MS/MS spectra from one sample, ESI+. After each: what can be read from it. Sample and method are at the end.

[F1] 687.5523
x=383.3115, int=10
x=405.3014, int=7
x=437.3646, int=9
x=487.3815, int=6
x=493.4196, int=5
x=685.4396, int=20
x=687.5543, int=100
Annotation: Ion formula C41H76NaO6+; adduct and structure open. A better scan would help confirm this. RT = 10.9 min

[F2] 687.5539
x=383.3152, int=10, ion=C23H43O4+
x=384.3130, int=3
x=405.2987, int=7
x=437.3602, int=5
x=438.3681, int=3
x=459.3447, int=7, ion=C27H48NaO4+
x=549.4894, int=7, ion=C35H65O4+
x=571.4686, int=6, ion=C35H64NaO4+
x=685.4379, int=34
x=687.5549, int=100, ion=C41H76NaO6+ precursor
Annotation: Ion formula C41H76NaO6+; adduct and structure open. Likely class: Glycerolipids. Confidence 0.92. RT = 11.1 min

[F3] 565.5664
x=281.2929, int=14, ion=C18H37N2+
x=282.2784, int=99, ion=C18H36NO+
x=283.2826, int=25
x=299.3077, int=20
x=300.3054, int=9
x=309.3271, int=18, ion=C20H41N2+
x=310.3100, int=100, ion=C20H40NO+
x=311.3115, int=22
x=327.3407, int=17
x=565.5686, int=9, ion=C36H73N2O2+ precursor
Annotation: Tentatively N-[2-(hexadecanoylamino)ethyl]octadecanamide, CCCCCCCCCCCCCCCCCC(=O)NCCNC(=O)CCCCCCCCCCCCCCC or a related isomer (C36H72N2O2, [M+H]+). Likely class: Fatty Acyls. Confidence 0.52. RT = 11.1 min.
Ranked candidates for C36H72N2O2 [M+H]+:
N-[2-(hexadecanoylamino)ethyl]octadecanamide, CCCCCCCCCCCCCCCCCC(=O)NCCNC(=O)CCCCCCCCCCCCCCC (0.43)
none of these (0.57)

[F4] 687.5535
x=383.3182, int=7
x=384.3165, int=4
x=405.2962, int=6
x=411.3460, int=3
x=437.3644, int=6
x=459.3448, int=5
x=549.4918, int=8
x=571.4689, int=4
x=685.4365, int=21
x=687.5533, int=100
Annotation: Ion formula C41H76NaO6+; adduct and structure open. A better scan would help confirm this. RT = 11.2 min

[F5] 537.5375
x=281.2947, int=17, ion=C18H37N2+
x=282.2780, int=100, ion=C18H36NO+
x=283.2813, int=20
x=284.2898, int=3
x=299.3055, int=19, ion=C18H39N2O+
x=300.3072, int=6
x=537.5351, int=3, ion=C34H69N2O2+ precursor
Annotation: Tentatively N-[2-(hexadecanoylamino)ethyl]hexadecanamide, CCCCCCCCCCCCCCCC(=O)NCCNC(=O)CCCCCCCCCCCCCCC or a related isomer (C34H68N2O2, [M+H]+). Confidence 0.68. RT = 10.9 min.
Ranked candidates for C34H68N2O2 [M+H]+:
N-[2-(hexadecanoylamino)ethyl]hexadecanamide, CCCCCCCCCCCCCCCC(=O)NCCNC(=O)CCCCCCCCCCCCCCC (0.68)
none of these (0.32)

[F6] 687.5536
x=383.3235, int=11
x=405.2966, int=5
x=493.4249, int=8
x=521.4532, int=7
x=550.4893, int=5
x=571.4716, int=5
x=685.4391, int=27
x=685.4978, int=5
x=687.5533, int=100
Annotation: Tentative composition C41H76NaO6+. A better scan would help confirm this. RT = 10.9 min

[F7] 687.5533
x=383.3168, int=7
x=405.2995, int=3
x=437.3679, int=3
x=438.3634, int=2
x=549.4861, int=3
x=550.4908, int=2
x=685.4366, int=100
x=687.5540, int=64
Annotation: Ion formula C41H76NaO6+; adduct and structure open. RT = 11.1 min

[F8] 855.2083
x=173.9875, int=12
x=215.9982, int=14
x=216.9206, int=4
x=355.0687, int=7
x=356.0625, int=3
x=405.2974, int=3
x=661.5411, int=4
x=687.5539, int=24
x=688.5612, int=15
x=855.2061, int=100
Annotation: Likely siloxane background ion. A better scan would help confirm this. Confidence 0.93. RT = 10.9 min

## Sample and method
MS platform: maXis
Study design: Metabolite profiling of commercial and homemade yogurts, milk with yogurt culture, and organic milk from a food metabolomics class project. Samples differ by product type and brand, with a few runs of solvent blanks and standards.
Run details: method: C18 reverse phase, positive ESI, maXis Impact; run type: blank
Data set: Sytem wide MS class 2018 Food group 4 milk yogurt
